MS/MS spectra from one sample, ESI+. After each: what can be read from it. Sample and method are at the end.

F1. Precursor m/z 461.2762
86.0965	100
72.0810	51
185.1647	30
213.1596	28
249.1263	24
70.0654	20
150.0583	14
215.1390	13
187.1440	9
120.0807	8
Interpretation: Likely formula C21H40N4O5S ([M+H]+, ion C21H41N4O5S+). This scan alone may not settle the call. Eluted at 141 s.
Assigned peaks: 70.0654 C4H8N+ | 72.0810 C4H10N+ | 86.0965 C5H12N+ | 150.0583 C5H12NO2S+ | 185.1647 C10H21N2O+ | 187.1440 C9H19N2O2+ | 213.1596 C11H21N2O2+ | 215.1390 C10H19N2O3+

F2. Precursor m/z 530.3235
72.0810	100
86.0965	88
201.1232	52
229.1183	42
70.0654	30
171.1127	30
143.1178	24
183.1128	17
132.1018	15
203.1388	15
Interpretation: Small ions: 86.0965 C5H12N+, 72.0810 C4H10N+, 70.0654 C4H8N+. Often a marker: 86.0965 (leucine or isoleucine immonium), 70.0654 (proline immonium); isomers are possible. No confident formula. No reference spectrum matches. Eluted at 141 s.

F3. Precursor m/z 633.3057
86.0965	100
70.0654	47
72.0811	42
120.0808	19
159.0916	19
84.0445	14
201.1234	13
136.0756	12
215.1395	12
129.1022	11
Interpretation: Small ions: 159.0916 C10H11N2+, 86.0965 C5H12N+, 84.0445 C4H6NO+, 72.0811 C4H10N+, 70.0654 C4H8N+. Often a marker: 159.0916 (tryptophan immonium), 86.0965 (leucine or isoleucine immonium), 70.0654 (proline immonium); isomers are possible. No confident formula. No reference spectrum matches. Eluted at 142 s.

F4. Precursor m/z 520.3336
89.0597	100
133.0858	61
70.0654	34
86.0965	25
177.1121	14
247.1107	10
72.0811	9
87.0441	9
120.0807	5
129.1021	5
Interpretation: Ion formula probably C22H50NO12+. Likely class: Organooxygen compounds. Eluted at 142 s.
Assigned peaks: 87.0441 C4H7O2+ | 89.0597 C4H9O2+ | 133.0858 C6H13O3+ | 177.1121 C8H17O4+ | 247.1107 C18H15O+

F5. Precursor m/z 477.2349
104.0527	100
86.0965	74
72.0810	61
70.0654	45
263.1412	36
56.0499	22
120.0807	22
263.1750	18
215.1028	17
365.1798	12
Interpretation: Ion formula probably C26H34N2NaO5+. Another ion of the same compound would help confirm this. Eluted at 143 s.
Assigned peaks: 56.0499 C3H6N+ | 70.0654 C4H8N+ | 72.0810 C4H10N+ | 86.0965 C5H12N+ | 215.1028 C9H15N2O4+ | 263.1412 C17H20NaO+ | 263.1750 C15H23N2O2+

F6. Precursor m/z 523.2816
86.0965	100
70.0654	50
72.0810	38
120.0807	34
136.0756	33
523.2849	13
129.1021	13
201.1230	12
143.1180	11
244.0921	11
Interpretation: Small ions: 86.0965 C5H12N+, 72.0810 C4H10N+, 70.0654 C4H8N+. Often a marker: 86.0965 (leucine or isoleucine immonium), 70.0654 (proline immonium); isomers are possible. Formula candidates: C27H43N2O6S+ (93% of fragment height). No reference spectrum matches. Eluted at 143 s.

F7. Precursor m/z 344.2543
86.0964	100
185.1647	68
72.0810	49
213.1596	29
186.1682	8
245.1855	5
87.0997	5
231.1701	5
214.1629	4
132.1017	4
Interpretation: Tentatively Val-Leu-Ile, CCC(C)C(NC(=O)C(CC(C)C)NC(=O)C(N)C(C)C)C(=O)O or a related isomer (C17H33N3O4, [M+H]+). Likely class: Polypeptides. Eluted at 143 s.
Assigned peaks: 72.0810 C4H10N+ | 86.0964 C5H12N+ | 185.1647 C10H21N2O+ | 213.1596 C11H21N2O2+ | 231.1701 C11H23N2O3+ | 245.1855 C12H25N2O3+
Structure candidates for C17H33N3O4 [M+H]+, most likely first: Val-Ile-Ile, CCC(C)C(NC(=O)C(NC(=O)C(N)C(C)C)C(C)CC)C(=O)O (0.06) | Val-Ile-Leu, CCC(C)C(NC(=O)C(N)C(C)C)C(=O)NC(CC(C)C)C(=O)O (0.04) | Val-Leu-Ile, CCC(C)C(NC(=O)C(CC(C)C)NC(=O)C(N)C(C)C)C(=O)O (0.03) | other (0.87)

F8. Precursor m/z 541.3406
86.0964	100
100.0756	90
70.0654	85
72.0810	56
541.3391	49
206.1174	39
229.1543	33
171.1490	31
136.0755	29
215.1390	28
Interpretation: Likely formula C30H44N4O5 ([M+H]+, ion C30H45N4O5+). This scan alone may not settle the call. Eluted at 144 s.
Assigned peaks: 70.0654 C4H8N+ | 72.0810 C4H10N+ | 86.0964 C5H12N+ | 100.0756 C5H10NO+ | 136.0755 C8H10NO+ | 171.1490 C9H19N2O+ | 206.1174 C12H16NO2+ | 215.1390 C10H19N2O3+ | 229.1543 C11H21N2O3+ | 541.3391 precursor

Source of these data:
Species: Mus musculus
MS platform: Q Exactive
Preparation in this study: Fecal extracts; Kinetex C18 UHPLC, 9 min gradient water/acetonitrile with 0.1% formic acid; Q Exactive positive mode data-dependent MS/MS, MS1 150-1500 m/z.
Method: C18 UHPLC, Q Exactive, positive mode
Strain: C57BL/6N
Material: feces
Study: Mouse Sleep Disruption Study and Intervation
Tags: Sleep Disruption
Accession: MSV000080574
